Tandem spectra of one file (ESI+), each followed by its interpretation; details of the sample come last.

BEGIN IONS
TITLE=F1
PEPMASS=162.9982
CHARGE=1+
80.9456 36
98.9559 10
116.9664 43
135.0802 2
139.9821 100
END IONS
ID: Likely inorganic or metal-containing ion. Elutes at 2.9 min.

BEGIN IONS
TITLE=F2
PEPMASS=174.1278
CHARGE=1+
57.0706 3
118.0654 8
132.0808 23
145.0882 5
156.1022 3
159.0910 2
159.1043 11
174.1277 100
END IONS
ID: Likely 2,2,4-Trimethyl-1,2-dihydroquinoline, CC1=CC(C)(C)Nc2ccccc21 or a close isomer (C12H15N, [M+H]+). Elutes at 2.9 min.
Annotated peaks: 174.1277 C12H16N+ (precursor) | 159.1043 C11H13N+• | 145.0882 C10H11N+• | 132.0808 C9H10N+ (loss of C3H6) | 118.0654 C8H8N+ (loss of C4H8) | 57.0706 C4H9+
Chance of each structure for C12H15N [M+H]+: 2,2,4-Trimethyl-1,2-dihydroquinoline, CC1=CC(C)(C)Nc2ccccc21: 0.40 | none of these: 0.60

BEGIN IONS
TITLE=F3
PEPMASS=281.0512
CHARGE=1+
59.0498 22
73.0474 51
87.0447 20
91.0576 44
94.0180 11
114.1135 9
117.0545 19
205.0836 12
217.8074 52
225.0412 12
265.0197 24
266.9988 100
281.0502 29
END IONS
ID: Likely siloxane background ion. Elutes at 2.9 min.

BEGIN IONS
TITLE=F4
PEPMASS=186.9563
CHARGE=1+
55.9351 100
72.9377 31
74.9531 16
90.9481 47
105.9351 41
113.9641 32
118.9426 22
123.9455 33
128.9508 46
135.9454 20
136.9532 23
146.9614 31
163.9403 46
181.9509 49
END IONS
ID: Likely inorganic or metal-containing ion. Elutes at 2.9 min.

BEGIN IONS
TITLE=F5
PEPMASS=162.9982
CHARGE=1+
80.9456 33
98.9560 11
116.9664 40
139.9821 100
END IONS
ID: Likely inorganic or metal-containing ion. Elutes at 3.0 min.

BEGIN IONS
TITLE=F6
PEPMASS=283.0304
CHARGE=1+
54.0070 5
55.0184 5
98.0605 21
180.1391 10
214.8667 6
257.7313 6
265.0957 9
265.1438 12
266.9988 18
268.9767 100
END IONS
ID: Likely inorganic or metal-containing ion. A better scan would help confirm this. Elutes at 3.0 min.

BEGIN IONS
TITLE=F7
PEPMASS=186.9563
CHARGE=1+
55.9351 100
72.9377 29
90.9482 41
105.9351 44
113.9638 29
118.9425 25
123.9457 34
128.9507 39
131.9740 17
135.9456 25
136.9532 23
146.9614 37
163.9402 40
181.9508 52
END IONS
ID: Likely inorganic or metal-containing ion. Elutes at 3.0 min.

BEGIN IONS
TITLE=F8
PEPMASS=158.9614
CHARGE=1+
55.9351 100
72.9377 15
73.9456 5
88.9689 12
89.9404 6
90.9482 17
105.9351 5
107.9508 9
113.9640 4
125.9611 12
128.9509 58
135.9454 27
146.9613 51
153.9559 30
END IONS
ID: Likely inorganic or metal-containing ion. Elutes at 3.0 min.

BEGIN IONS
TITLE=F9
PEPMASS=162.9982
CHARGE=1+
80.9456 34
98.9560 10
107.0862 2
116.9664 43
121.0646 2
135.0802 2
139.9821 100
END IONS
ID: Likely inorganic or metal-containing ion. Elutes at 3.1 min.

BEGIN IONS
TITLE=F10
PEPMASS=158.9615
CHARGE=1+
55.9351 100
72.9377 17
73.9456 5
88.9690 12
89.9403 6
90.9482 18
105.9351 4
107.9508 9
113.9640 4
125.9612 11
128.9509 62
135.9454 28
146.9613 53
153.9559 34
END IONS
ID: Likely inorganic or metal-containing ion. Elutes at 3.1 min.

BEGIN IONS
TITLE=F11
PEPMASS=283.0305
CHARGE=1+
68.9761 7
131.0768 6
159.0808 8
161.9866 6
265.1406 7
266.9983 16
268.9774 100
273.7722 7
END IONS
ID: Likely inorganic or metal-containing ion. A better scan would help confirm this. Elutes at 3.1 min.

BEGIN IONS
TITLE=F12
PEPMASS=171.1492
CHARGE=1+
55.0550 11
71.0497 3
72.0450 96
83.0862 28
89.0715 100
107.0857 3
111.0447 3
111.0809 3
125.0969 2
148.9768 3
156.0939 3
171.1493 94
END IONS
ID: Likely formula C9H18N2O ([M+H]+, ion C9H19N2O+). Elutes at 3.1 min.
Annotated peaks: 171.1493 C9H19N2O+ (precursor) | 89.0715 C3H9N2O+ (loss of C6H10) | 83.0862 C6H11+ (loss of C3H8N2O) | 72.0450 C3H6NO+ (loss of C6H13N) | 55.0550 C4H7+
Chance of each structure for C9H18N2O [M+H]+: 3-Cyclohexyl-1,1-dimethylurea, CN(C)C(=O)NC1CCCCC1: 0.24 | none of these: 0.76

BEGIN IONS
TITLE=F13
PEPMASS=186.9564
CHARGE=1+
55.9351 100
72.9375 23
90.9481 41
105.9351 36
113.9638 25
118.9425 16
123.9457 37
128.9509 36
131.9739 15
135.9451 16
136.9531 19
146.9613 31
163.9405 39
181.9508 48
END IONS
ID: Likely inorganic or metal-containing ion. Elutes at 3.2 min.

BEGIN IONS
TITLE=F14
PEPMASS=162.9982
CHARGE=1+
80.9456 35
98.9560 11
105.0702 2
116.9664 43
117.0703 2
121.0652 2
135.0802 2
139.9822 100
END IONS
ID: Likely inorganic or metal-containing ion. Elutes at 3.2 min.

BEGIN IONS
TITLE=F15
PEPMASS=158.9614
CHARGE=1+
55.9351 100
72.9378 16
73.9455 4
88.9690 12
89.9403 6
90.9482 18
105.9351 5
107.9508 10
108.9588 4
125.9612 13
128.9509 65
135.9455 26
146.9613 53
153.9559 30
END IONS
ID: Likely inorganic or metal-containing ion. Elutes at 3.2 min.

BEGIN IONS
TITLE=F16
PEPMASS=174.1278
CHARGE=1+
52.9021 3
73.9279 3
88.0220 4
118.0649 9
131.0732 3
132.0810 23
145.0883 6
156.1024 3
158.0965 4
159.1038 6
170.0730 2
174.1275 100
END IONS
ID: Likely 2,2,4-Trimethyl-1,2-dihydroquinoline, CC1=CC(C)(C)Nc2ccccc21 or a close isomer (C12H15N, [M+H]+). Elutes at 3.2 min.
Annotated peaks: 174.1275 C12H16N+ (precursor) | 159.1038 C11H13N+• | 158.0965 C11H12N+ (loss of CH4) | 145.0883 C10H11N+• | 132.0810 C9H10N+ (loss of C3H6) | 131.0732 C9H9N+• | 118.0649 C8H8N+ (loss of C4H8)
Chance of each structure for C12H15N [M+H]+: 2,2,4-Trimethyl-1,2-dihydroquinoline, CC1=CC(C)(C)Nc2ccccc21: 0.45 | none of these: 0.55

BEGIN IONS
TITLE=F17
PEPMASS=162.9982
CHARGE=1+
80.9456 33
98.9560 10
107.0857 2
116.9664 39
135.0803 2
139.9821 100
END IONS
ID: Likely inorganic or metal-containing ion. Elutes at 3.3 min.

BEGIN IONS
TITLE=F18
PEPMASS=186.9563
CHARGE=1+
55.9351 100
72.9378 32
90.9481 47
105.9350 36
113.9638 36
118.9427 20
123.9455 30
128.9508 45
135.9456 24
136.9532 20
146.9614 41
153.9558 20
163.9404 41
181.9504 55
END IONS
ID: Likely inorganic or metal-containing ion. Elutes at 3.3 min.

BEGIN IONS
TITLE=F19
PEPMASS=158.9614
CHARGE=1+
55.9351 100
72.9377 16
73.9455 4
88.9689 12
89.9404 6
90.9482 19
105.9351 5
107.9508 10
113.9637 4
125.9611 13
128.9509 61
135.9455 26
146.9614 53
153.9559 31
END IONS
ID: Likely inorganic or metal-containing ion. Elutes at 3.3 min.

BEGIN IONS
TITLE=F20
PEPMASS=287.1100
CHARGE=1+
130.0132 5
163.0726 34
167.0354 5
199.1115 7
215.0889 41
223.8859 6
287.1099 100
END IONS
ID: Likely formula C11H20O7 ([M+Na]+, ion C11H20NaO7+). This ion alone may not settle the call. Elutes at 3.3 min.
Annotated peaks: 287.1099 C11H20NaO7+ (precursor) | 215.0889 C8H16NaO5+ (loss of C3H4O2) | 163.0726 C8H12NaO2+

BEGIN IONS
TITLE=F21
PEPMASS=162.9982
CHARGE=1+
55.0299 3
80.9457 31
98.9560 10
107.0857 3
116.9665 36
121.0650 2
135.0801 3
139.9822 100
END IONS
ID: Likely inorganic or metal-containing ion. Elutes at 3.4 min.

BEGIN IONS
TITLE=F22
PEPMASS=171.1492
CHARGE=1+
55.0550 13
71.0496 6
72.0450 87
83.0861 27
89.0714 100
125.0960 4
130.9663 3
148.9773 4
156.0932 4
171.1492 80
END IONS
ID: Likely formula C9H18N2O ([M+H]+, ion C9H19N2O+). Elutes at 3.4 min.
Annotated peaks: 171.1492 C9H19N2O+ (precursor) | 89.0714 C3H9N2O+ (loss of C6H10) | 83.0861 C6H11+ (loss of C3H8N2O) | 72.0450 C3H6NO+ (loss of C6H13N) | 71.0496 C4H7O+ | 55.0550 C4H7+
Chance of each structure for C9H18N2O [M+H]+: 3-Cyclohexyl-1,1-dimethylurea, CN(C)C(=O)NC1CCCCC1: 0.24 | none of these: 0.76

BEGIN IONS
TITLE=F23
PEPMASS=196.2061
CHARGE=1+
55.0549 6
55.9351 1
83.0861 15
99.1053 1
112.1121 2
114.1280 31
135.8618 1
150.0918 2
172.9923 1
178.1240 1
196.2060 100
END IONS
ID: Tentatively N,N-Dicyclohexylmethylamine, CN(C1CCCCC1)C1CCCCC1 (C13H25N, [M+H]+). Elutes at 3.4 min.
Annotated peaks: 196.2060 C13H26N+ (precursor) | 114.1280 C7H16N+ (loss of C6H10) | 112.1121 C7H14N+ (loss of C6H12) | 83.0861 C6H11+ | 55.0549 C4H7+
Chance of each structure for C13H25N [M+H]+: N,N-Dicyclohexylmethylamine, CN(C1CCCCC1)C1CCCCC1: 0.59 | N-hept-6-enylcyclohexanamine, C=CCCCCCNC1CCCCC1: 0.07 | none of these: 0.34

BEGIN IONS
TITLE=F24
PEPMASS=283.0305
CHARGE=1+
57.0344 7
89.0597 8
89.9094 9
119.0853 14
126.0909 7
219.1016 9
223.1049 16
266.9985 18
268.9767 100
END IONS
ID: Likely inorganic or metal-containing ion. A better scan would help confirm this. Elutes at 3.4 min.

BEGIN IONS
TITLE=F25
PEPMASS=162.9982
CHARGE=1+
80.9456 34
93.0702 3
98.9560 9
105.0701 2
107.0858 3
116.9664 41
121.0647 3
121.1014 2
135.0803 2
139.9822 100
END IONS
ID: Likely inorganic or metal-containing ion. Elutes at 3.5 min.

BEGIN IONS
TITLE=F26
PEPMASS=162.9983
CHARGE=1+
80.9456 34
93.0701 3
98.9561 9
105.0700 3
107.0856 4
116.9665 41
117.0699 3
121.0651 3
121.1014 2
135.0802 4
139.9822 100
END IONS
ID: Likely inorganic or metal-containing ion. Elutes at 3.6 min.

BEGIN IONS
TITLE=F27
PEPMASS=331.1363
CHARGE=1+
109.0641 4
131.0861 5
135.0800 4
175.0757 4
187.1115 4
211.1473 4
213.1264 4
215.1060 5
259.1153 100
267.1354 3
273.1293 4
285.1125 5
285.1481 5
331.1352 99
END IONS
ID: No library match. Formula candidates: C19H23O3S+, score 0.34. Elutes at 3.6 min.

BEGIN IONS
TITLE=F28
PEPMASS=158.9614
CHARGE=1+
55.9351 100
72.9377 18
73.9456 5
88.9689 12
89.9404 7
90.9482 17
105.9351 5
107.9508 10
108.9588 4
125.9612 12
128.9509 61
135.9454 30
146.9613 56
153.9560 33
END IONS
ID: Likely inorganic or metal-containing ion. Elutes at 3.7 min.

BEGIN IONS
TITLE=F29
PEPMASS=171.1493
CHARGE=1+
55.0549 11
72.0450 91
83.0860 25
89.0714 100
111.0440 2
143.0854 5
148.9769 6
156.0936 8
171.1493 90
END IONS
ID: Likely formula C9H18N2O ([M+H]+, ion C9H19N2O+). Elutes at 3.7 min.
Annotated peaks: 171.1493 C9H19N2O+ (precursor) | 89.0714 C3H9N2O+ (loss of C6H10) | 83.0860 C6H11+ (loss of C3H8N2O) | 72.0450 C3H6NO+ (loss of C6H13N) | 55.0549 C4H7+
Chance of each structure for C9H18N2O [M+H]+: 3-Cyclohexyl-1,1-dimethylurea, CN(C)C(=O)NC1CCCCC1: 0.24 | none of these: 0.76

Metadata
Source given for the study: environmental samples
MS platform: Q Exactive HF
Preparation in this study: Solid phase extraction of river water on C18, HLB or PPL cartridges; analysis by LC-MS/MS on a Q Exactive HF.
Extract: C18 solid phase extraction
Material: river water dissolved organic matter
Data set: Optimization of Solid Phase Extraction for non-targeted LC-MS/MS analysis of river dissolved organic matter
